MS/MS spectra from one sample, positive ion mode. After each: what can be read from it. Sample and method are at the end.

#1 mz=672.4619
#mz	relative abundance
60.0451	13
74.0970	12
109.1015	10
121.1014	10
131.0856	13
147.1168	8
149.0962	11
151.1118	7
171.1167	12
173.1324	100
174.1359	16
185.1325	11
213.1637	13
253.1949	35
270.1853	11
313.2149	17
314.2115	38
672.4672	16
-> Fragments with one fitting formula: 151.1118 C10H15O+, 149.0962 C10H13O+, 109.1015 C8H13+. Tentative formulas, best first: C35H66N3O7S+ (score 0.10, explains 91%). RT = 644 s

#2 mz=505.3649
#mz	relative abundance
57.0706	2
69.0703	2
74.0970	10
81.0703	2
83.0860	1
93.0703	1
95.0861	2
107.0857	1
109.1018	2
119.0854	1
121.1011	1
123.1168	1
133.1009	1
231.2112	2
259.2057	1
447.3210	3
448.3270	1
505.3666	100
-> C32H50NaO3+; most likely C32H50O3 as [M+Na]+. No structure assigned. Another ion of the same compound would help confirm this. (p = 0.81). RT = 643 s.
Peaks:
m/z 505.3666 C32H50NaO3+ (precursor)
m/z 259.2057 C18H27O+
m/z 231.2112 C17H27+
m/z 119.0854 C9H11+
m/z 109.1018 C8H13+
m/z 107.0857 C8H11+
m/z 95.0861 C7H11+
m/z 93.0703 C7H9+
m/z 83.0860 C6H11+
m/z 81.0703 C6H9+
m/z 69.0703 C5H9+
m/z 57.0706 C4H9+

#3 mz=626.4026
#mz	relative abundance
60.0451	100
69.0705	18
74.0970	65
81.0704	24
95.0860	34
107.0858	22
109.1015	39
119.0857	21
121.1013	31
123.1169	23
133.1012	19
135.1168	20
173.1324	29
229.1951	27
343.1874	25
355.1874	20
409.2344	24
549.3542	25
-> Fragments with one fitting formula: 119.0857 C9H11+, 109.1015 C8H13+, 107.0858 C8H11+, 95.0860 C7H11+, 81.0704 C6H9+. RT = 631 s

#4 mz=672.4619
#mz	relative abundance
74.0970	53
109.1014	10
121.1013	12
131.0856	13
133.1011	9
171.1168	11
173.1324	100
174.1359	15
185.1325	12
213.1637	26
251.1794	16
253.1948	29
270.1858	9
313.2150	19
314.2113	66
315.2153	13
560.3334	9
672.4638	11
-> Fragments with one fitting formula: 109.1014 C8H13+. RT = 632 s

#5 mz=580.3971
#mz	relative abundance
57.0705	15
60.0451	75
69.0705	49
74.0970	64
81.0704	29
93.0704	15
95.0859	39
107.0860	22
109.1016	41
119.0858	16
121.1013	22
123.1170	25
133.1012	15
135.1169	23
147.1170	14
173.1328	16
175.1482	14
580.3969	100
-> Best ion formula, uncertain: C34H55NNaO5+. Another ion of the same compound would help confirm this. (p = 0.82). RT = 639 s.
Peaks:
m/z 580.3969 C34H55NNaO5+ (precursor)
m/z 175.1482 C13H19+
m/z 119.0858 C9H11+
m/z 109.1016 C8H13+
m/z 107.0860 C8H11+
m/z 95.0859 C7H11+
m/z 93.0704 C7H9+
m/z 81.0704 C6H9+
m/z 74.0970 C4H12N+
m/z 69.0705 C5H9+
m/z 60.0451 C2H6NO+
m/z 57.0705 C4H9+

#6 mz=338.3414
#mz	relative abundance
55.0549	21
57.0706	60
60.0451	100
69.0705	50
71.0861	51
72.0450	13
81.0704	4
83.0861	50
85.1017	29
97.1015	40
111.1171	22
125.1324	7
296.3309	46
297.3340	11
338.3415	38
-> C22H44NO+; most likely C22H43NO as [M+H]+. No structure assigned. (p = 0.90). RT = 635 s.
Candidates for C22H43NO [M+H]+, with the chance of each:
N-[(E,7R,11R)-3,7,11,15-tetramethylhexadec-2-enyl]acetamide, CC(=O)NCC=C(C)CCCC(C)CCCC(C)CCCC(C)C 0.28
CCCCCCCCC=CCCCCCCCCCCNC(C)=O (in silico) 0.08
none of these 0.64
Peaks:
m/z 338.3415 C22H44NO+ (precursor)
m/z 296.3309 C20H42N+ (C2H2O lost)
m/z 125.1324 C9H17+
m/z 111.1171 C8H15+
m/z 97.1015 C7H13+
m/z 85.1017 C6H13+
m/z 83.0861 C6H11+
m/z 81.0704 C6H9+
m/z 72.0450 C3H6NO+
m/z 71.0861 C5H11+
m/z 69.0705 C5H9+
m/z 60.0451 C2H6NO+
m/z 57.0706 C4H9+
m/z 55.0549 C4H7+

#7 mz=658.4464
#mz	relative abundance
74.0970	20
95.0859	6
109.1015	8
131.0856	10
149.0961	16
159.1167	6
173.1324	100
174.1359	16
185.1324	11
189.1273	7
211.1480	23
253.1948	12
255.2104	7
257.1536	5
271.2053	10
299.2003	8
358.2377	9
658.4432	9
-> Tentative formulas, best first: C42H60NO5+ (score 0.62, explains 91%). Assuming C42H60NO5+: fragments: 358.2377 C22H32NO3+, 299.2003 C20H27O2+, 271.2053 C19H27O+, 257.1536 C17H21O2+, 255.2104 C19H27+, 253.1948 C19H25+, 211.1480 C16H19+, 189.1273 C13H17O+, 149.0961 C10H13O+, 109.1015 C8H13+, 95.0859 C7H11+, 74.0970 C4H12N+. RT = 636 s

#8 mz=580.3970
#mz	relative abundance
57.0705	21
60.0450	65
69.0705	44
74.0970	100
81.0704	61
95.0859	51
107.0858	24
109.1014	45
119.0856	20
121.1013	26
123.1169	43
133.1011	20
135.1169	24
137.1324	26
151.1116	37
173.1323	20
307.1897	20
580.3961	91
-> Best ion formula, uncertain: C34H55NNaO5+. Another ion of the same compound would help confirm this. (p = 0.83). RT = 632 s.
Peaks:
m/z 580.3961 C34H55NNaO5+ (precursor)
m/z 307.1897 C18H27O4+
m/z 151.1116 C10H15O+
m/z 137.1324 C10H17+
m/z 119.0856 C9H11+
m/z 109.1014 C8H13+
m/z 107.0858 C8H11+
m/z 95.0859 C7H11+
m/z 81.0704 C6H9+
m/z 74.0970 C4H12N+
m/z 69.0705 C5H9+
m/z 60.0450 C2H6NO+
m/z 57.0705 C4H9+

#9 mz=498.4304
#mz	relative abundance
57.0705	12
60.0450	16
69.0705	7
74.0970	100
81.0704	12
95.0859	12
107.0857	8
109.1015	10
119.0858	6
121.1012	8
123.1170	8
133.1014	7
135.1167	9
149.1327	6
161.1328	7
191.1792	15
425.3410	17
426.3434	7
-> Ion formula C33H56NO2+; adduct and structure open. A better scan would help confirm this. (p = 0.97). RT = 635 s.
Peaks:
m/z 425.3410 C29H45O2+ (C4H11N lost)
m/z 191.1792 C14H23+
m/z 119.0858 C9H11+
m/z 109.1015 C8H13+
m/z 107.0857 C8H11+
m/z 95.0859 C7H11+
m/z 81.0704 C6H9+
m/z 74.0970 C4H12N+
m/z 69.0705 C5H9+
m/z 60.0450 C2H6NO+
m/z 57.0705 C4H9+

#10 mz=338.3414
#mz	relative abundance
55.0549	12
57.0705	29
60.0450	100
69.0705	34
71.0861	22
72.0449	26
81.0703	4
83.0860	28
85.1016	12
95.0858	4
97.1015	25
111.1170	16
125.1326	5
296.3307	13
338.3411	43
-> C22H44NO+; most likely C22H43NO as [M+H]+. No structure assigned. (p = 0.90). RT = 629 s.
Candidates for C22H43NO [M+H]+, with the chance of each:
N-[(E,7R,11R)-3,7,11,15-tetramethylhexadec-2-enyl]acetamide, CC(=O)NCC=C(C)CCCC(C)CCCC(C)CCCC(C)C 0.28
CCCCCCCCC=CCCCCCCCCCCNC(C)=O (in silico) 0.08
none of these 0.64
Peaks:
m/z 338.3411 C22H44NO+ (precursor)
m/z 296.3307 C20H42N+ (C2H2O lost)
m/z 125.1326 C9H17+
m/z 111.1170 C8H15+
m/z 97.1015 C7H13+
m/z 95.0858 C7H11+
m/z 85.1016 C6H13+
m/z 83.0860 C6H11+
m/z 81.0703 C6H9+
m/z 72.0449 C3H6NO+
m/z 71.0861 C5H11+
m/z 69.0705 C5H9+
m/z 60.0450 C2H6NO+
m/z 57.0705 C4H9+
m/z 55.0549 C4H7+

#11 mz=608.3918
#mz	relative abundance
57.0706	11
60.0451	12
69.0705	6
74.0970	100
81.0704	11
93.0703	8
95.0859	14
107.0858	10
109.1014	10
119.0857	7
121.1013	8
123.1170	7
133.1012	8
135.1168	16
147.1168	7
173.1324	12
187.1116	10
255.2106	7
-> Best ion formula, uncertain: C35H55NNaO6+. Another ion of the same compound would help confirm this. (p = 0.75). RT = 628 s.
Peaks:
m/z 255.2106 C19H27+
m/z 187.1116 C13H15O+
m/z 119.0857 C9H11+
m/z 109.1014 C8H13+
m/z 107.0858 C8H11+
m/z 95.0859 C7H11+
m/z 93.0703 C7H9+
m/z 81.0704 C6H9+
m/z 74.0970 C4H12N+
m/z 69.0705 C5H9+
m/z 60.0451 C2H6NO+
m/z 57.0706 C4H9+

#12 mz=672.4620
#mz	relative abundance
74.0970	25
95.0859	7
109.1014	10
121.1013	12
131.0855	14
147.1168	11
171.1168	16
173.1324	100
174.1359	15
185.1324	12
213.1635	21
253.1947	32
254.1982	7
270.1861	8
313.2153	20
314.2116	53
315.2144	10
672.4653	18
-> Fragments with one fitting formula: 109.1014 C8H13+, 95.0859 C7H11+. Tentative formulas, best first: C35H66N3O7S+ (score 0.10, explains 86%). RT = 638 s

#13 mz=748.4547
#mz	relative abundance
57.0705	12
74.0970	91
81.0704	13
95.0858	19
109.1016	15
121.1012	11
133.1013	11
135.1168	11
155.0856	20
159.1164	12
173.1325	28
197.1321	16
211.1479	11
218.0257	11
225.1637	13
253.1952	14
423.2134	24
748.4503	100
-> Fragments with one fitting formula: 155.0856 C12H11+, 109.1016 C8H13+, 95.0858 C7H11+, 81.0704 C6H9+. RT = 635 s

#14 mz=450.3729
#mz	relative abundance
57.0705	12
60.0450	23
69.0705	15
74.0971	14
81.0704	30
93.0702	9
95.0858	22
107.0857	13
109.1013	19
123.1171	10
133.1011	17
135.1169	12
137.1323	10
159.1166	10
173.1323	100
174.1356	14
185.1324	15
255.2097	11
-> Tentative formulas, best first: C31H48NO+ (score 0.76, explains 72%). Assuming C31H48NO+: main product ions: 137.1323 C10H17+, 109.1013 C8H13+, 107.0857 C8H11+, 95.0858 C7H11+, 93.0702 C7H9+, 81.0704 C6H9+, 74.0971 C4H12N+, 69.0705 C5H9+, 60.0450 C2H6NO+, 57.0705 C4H9+. RT = 640 s

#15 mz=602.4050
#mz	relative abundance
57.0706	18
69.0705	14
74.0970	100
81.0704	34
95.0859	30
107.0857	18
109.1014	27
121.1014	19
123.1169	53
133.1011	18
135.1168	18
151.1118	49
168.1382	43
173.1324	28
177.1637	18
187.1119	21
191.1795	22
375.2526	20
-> Best ion formula, uncertain: C35H56NO7+. Another ion of the same compound would help confirm this. (p = 0.75). RT = 629 s.
Peaks:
m/z 375.2526 C23H35O4+
m/z 191.1795 C14H23+
m/z 187.1119 C13H15O+
m/z 177.1637 C13H21+
m/z 168.1382 C10H18NO+
m/z 151.1118 C10H15O+
m/z 109.1014 C8H13+
m/z 107.0857 C8H11+
m/z 95.0859 C7H11+
m/z 81.0704 C6H9+
m/z 74.0970 C4H12N+
m/z 69.0705 C5H9+
m/z 57.0706 C4H9+

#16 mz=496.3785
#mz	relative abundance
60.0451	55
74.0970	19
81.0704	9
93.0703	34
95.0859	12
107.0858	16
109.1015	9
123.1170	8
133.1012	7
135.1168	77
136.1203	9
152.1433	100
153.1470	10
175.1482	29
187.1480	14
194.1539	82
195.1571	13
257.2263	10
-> Ion formula C32H50NO3+; adduct and structure open. A better scan would help confirm this. (p = 0.97). RT = 640 s.
Peaks:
m/z 257.2263 C19H29+
m/z 194.1539 C12H20NO+
m/z 187.1480 C14H19+
m/z 175.1482 C13H19+
m/z 152.1433 C10H18N+
m/z 109.1015 C8H13+
m/z 107.0858 C8H11+
m/z 95.0859 C7H11+
m/z 93.0703 C7H9+
m/z 81.0704 C6H9+
m/z 74.0970 C4H12N+
m/z 60.0451 C2H6NO+

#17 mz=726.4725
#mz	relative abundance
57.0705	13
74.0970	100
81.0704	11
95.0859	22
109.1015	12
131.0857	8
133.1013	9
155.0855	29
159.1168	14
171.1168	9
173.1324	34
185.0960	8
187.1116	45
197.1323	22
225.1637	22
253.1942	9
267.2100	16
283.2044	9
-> Fragments with one fitting formula: 155.0855 C12H11+, 109.1015 C8H13+, 95.0859 C7H11+, 81.0704 C6H9+, 74.0970 C4H12N+. RT = 629 s

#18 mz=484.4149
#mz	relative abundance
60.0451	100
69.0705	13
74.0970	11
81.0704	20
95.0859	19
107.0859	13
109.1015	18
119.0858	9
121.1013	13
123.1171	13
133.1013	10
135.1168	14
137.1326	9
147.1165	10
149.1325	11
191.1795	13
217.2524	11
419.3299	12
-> C32H54NO2+; most likely C32H53NO2 as [M+H]+. No structure assigned. Likely class: Prenol lipids. (p = 0.83). RT = 642 s.
Peaks:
m/z 191.1795 C14H23+
m/z 137.1326 C10H17+
m/z 119.0858 C9H11+
m/z 109.1015 C8H13+
m/z 107.0859 C8H11+
m/z 95.0859 C7H11+
m/z 81.0704 C6H9+
m/z 74.0970 C4H12N+
m/z 69.0705 C5H9+
m/z 60.0451 C2H6NO+

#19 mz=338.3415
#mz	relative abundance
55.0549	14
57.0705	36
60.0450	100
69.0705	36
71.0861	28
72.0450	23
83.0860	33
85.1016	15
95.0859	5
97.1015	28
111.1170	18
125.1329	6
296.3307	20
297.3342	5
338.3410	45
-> C22H44NO+; most likely C22H43NO as [M+H]+. No structure assigned. (p = 0.90). RT = 641 s.
Candidates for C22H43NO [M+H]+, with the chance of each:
N-[(E,7R,11R)-3,7,11,15-tetramethylhexadec-2-enyl]acetamide, CC(=O)NCC=C(C)CCCC(C)CCCC(C)CCCC(C)C 0.28
CCCCCCCCC=CCCCCCCCCCCNC(C)=O (in silico) 0.08
none of these 0.64
Peaks:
m/z 338.3410 C22H44NO+ (precursor)
m/z 296.3307 C20H42N+ (C2H2O lost)
m/z 125.1329 C9H17+
m/z 111.1170 C8H15+
m/z 97.1015 C7H13+
m/z 95.0859 C7H11+
m/z 85.1016 C6H13+
m/z 83.0860 C6H11+
m/z 72.0450 C3H6NO+
m/z 71.0861 C5H11+
m/z 69.0705 C5H9+
m/z 60.0450 C2H6NO+
m/z 57.0705 C4H9+
m/z 55.0549 C4H7+

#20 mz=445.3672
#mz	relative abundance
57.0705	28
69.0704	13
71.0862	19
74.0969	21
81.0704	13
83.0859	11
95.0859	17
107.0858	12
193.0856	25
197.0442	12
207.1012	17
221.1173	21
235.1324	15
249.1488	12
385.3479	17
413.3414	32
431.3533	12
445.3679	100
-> Best ion formula, uncertain: C29H49O3+. (p = 0.81). RT = 642 s.
Peaks:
m/z 445.3679 C29H49O3+ (precursor)
m/z 431.3533 C28H47O3+ (CH2 lost)
m/z 413.3414 C28H45O2+ (CH4O lost)
m/z 385.3479 C27H45O+ (C2H4O2 lost)
m/z 249.1488 C15H21O3+ (C14H28 lost)
m/z 235.1324 C14H19O3+
m/z 221.1173 C13H17O3+
m/z 207.1012 C12H15O3+
m/z 193.0856 C11H13O3+
m/z 107.0858 C8H11+
m/z 95.0859 C7H11+
m/z 83.0859 C6H11+
m/z 81.0704 C6H9+
m/z 71.0862 C5H11+
m/z 69.0704 C5H9+
m/z 57.0705 C4H9+

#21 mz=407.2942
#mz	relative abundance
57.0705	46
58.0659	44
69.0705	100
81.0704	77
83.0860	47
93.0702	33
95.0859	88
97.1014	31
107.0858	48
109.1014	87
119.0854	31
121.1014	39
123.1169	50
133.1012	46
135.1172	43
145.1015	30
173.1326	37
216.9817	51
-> Best ion formula, uncertain: C28H39O2+. (p = 0.69). RT = 632 s.
Peaks:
m/z 119.0854 C9H11+
m/z 109.1014 C8H13+
m/z 107.0858 C8H11+
m/z 97.1014 C7H13+
m/z 95.0859 C7H11+
m/z 93.0702 C7H9+
m/z 83.0860 C6H11+
m/z 81.0704 C6H9+
m/z 69.0705 C5H9+
m/z 57.0705 C4H9+

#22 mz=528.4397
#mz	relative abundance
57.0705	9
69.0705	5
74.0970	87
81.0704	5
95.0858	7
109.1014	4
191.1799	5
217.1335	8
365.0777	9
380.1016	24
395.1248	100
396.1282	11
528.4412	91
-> Best ion formula, uncertain: C34H58NO3+. A better scan would help confirm this. RT = 642 s

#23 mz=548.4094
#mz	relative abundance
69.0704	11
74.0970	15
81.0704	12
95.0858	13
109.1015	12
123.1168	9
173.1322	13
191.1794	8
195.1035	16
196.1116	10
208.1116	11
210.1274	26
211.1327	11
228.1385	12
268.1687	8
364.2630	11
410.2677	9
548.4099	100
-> Fragments with one fitting formula: 109.1015 C8H13+, 95.0858 C7H11+, 81.0704 C6H9+, 74.0970 C4H12N+. RT = 642 s

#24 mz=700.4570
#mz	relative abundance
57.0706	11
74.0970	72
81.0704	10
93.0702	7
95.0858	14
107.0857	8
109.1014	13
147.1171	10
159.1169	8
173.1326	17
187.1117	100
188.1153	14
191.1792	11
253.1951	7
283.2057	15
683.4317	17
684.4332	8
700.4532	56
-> Mass differences fit NH3 to 683.4317. Fragments with one fitting formula: 109.1014 C8H13+, 107.0857 C8H11+, 95.0858 C7H11+, 93.0702 C7H9+, 81.0704 C6H9+. RT = 639 s

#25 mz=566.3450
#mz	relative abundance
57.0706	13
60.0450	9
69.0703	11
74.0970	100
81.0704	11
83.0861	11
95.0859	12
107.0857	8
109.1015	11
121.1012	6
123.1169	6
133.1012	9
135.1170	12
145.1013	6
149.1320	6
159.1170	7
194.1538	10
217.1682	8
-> Fragments with one fitting formula: 109.1015 C8H13+, 107.0857 C8H11+, 95.0859 C7H11+, 81.0704 C6H9+, 74.0970 C4H12N+, 69.0703 C5H9+. RT = 639 s

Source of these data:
Source given for the study: environmental samples
Instrument: Q Exactive HF
Preparation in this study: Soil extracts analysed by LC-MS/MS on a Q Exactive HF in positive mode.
Material: forest soil
Setting: forest
Method: positive mode LC-MS/MS, Q Exactive HF
Study: Tuebingen Forest Soil Meta-Metabolome
